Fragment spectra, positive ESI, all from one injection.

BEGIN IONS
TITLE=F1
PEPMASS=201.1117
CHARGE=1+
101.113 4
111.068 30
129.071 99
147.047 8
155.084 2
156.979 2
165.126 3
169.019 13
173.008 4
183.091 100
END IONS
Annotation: Best ion formula, uncertain: C10H17O4+. A better scan would help confirm this. Some main peaks are unassigned, so the spectrum may be mixed. Eluted at 1.2 min.

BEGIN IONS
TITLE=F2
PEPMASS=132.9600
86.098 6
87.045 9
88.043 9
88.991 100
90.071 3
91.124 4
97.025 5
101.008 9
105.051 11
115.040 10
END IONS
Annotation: Reads as inorganic or metal-containing ion. A better scan would help confirm this. Confidence 0.78. Eluted at 1.4 min.

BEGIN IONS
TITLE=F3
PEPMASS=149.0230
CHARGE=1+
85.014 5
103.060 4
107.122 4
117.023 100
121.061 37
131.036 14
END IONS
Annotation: Best ion formula, uncertain: C8H5O3+. A better scan would help confirm this. Some main peaks are unassigned, so the spectrum may be mixed. Eluted at 1.5 min.

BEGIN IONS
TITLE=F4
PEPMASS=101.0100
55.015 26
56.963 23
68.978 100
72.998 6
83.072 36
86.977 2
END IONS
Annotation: Reads as inorganic or metal-containing ion. A better scan would help confirm this. Confidence 0.73. Eluted at 1.5 min.

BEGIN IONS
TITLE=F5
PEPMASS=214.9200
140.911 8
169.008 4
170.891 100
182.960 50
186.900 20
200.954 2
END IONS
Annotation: Reads as inorganic or metal-containing ion. A better scan would help confirm this. Confidence 0.78. Eluted at 1.6 min.

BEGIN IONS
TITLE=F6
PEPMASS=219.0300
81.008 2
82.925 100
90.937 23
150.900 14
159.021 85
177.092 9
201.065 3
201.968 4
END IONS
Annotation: Reads as inorganic or metal-containing ion. A better scan would help confirm this. Confidence 0.78. Eluted at 1.8 min.

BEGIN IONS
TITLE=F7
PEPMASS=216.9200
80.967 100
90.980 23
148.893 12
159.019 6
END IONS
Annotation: Reads as inorganic or metal-containing ion. Confidence 0.80. Eluted at 1.8 min.

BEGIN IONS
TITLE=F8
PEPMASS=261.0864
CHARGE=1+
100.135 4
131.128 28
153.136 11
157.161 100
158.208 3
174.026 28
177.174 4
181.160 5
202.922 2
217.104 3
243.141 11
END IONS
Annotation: Ion formula C8H18N2NaO4S+; adduct and structure open. A better scan would help confirm this. Some main peaks are unassigned, so the spectrum may be mixed. Eluted at 1.8 min.

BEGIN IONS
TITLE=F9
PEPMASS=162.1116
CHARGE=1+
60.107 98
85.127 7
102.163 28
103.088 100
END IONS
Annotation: Best ion formula, uncertain: C7H16NO3+. A better scan would help confirm this. Some main peaks are unassigned, so the spectrum may be mixed. Eluted at 1.9 min.

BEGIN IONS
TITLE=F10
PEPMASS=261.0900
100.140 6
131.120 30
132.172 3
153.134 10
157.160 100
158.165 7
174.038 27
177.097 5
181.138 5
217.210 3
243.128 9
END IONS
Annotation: Ion formula C8H18N2NaO4S+; adduct and structure open. A better scan would help confirm this. Some main peaks are unassigned, so the spectrum may be mixed. Eluted at 1.9 min.

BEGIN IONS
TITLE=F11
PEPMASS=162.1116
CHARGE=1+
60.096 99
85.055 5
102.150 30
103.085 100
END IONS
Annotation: Ion formula C7H16NO3+; adduct and structure open. A better scan would help confirm this. Some main peaks are unassigned, so the spectrum may be mixed. Eluted at 1.9 min.

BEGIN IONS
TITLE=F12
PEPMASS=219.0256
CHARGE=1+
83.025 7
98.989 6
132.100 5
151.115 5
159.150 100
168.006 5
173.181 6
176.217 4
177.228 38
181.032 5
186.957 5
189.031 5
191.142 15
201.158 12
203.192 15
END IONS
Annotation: Reads as inorganic or metal-containing ion. A better scan would help confirm this. Confidence 0.78. Eluted at 1.9 min.

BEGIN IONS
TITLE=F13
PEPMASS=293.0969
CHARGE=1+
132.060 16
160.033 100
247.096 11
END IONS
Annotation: Ion formula C10H17N2O8+; adduct and structure open. A better scan would help confirm this. Eluted at 2.0 min.

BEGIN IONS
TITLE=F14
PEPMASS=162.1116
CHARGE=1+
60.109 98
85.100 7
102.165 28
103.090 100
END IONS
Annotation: Best ion formula, uncertain: C7H16NO3+. A better scan would help confirm this. Some main peaks are unassigned, so the spectrum may be mixed. Eluted at 2.1 min.

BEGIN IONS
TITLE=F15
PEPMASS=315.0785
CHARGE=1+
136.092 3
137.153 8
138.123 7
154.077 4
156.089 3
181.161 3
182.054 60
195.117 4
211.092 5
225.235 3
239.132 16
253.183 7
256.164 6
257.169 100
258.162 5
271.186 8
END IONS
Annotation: Ion formula C10H16N2NaO8+; adduct and structure open. A better scan would help confirm this. Some main peaks are unassigned, so the spectrum may be mixed. Eluted at 2.1 min.

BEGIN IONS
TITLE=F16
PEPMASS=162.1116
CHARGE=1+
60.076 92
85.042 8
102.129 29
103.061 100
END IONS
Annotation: Best ion formula, uncertain: C7H16NO3+. A better scan would help confirm this. Confidence 0.81. Eluted at 2.1 min.

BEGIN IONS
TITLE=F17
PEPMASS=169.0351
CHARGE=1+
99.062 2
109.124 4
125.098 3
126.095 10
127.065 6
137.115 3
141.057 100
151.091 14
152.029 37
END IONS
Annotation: Best ion formula, uncertain: C5H5N4O3+. A better scan would help confirm this. Some main peaks are unassigned, so the spectrum may be mixed. Eluted at 3.1 min.

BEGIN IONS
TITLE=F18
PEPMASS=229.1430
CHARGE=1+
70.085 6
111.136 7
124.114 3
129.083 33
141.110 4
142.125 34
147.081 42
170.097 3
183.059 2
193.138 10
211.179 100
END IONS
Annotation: Best ion formula, uncertain: C12H21O4+. A better scan would help confirm this. Some main peaks are unassigned, so the spectrum may be mixed. Eluted at 3.3 min.

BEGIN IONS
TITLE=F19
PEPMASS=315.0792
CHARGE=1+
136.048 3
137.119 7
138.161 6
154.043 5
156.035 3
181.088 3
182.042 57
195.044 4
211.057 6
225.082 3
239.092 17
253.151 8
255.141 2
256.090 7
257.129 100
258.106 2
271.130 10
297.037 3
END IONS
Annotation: Ion formula C10H16N2NaO8+; adduct and structure open. A better scan would help confirm this. Some main peaks are unassigned, so the spectrum may be mixed. Eluted at 3.6 min.

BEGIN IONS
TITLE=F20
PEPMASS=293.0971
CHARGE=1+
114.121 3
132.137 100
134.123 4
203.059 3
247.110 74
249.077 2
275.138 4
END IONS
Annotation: Reads as metal adduct ion. A better scan would help confirm this. Confidence 0.80. Eluted at 3.8 min.

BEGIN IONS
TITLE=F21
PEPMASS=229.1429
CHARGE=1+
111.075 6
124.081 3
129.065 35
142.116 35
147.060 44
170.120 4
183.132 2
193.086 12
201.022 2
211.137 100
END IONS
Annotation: Best ion formula, uncertain: C12H21O4+. A better scan would help confirm this. Some main peaks are unassigned, so the spectrum may be mixed. Eluted at 3.9 min.

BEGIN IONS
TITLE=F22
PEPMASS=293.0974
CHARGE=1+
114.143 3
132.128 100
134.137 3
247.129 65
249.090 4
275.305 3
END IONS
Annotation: Best ion formula, uncertain: C10H17N2O8+. This ion alone may not settle the call. Some main peaks are unassigned, so the spectrum may be mixed. Eluted at 4.3 min.

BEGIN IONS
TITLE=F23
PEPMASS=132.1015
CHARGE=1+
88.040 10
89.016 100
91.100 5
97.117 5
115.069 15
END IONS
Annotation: Best ion formula, uncertain: C6H14NO2+. Some main peaks are unassigned, so the spectrum may be mixed. Eluted at 4.5 min.

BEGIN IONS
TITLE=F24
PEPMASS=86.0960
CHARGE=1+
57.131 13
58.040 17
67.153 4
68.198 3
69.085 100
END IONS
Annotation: Best ion formula, uncertain: C5H12N+. A better scan would help confirm this. Some main peaks are unassigned, so the spectrum may be mixed. Eluted at 4.7 min.

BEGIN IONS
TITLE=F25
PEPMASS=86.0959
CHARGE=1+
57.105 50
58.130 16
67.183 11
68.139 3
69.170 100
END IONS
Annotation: Best ion formula, uncertain: C5H12N+. A better scan would help confirm this. Some main peaks are unassigned, so the spectrum may be mixed. Eluted at 4.7 min.

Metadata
Sample origin: Homo sapiens
Acquired on: LTQ Orbitrap Velos (Thermo Scientific)
Material: maternal plasma
Study: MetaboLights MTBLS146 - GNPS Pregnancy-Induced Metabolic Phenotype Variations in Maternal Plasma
Keywords: Homo sapiens
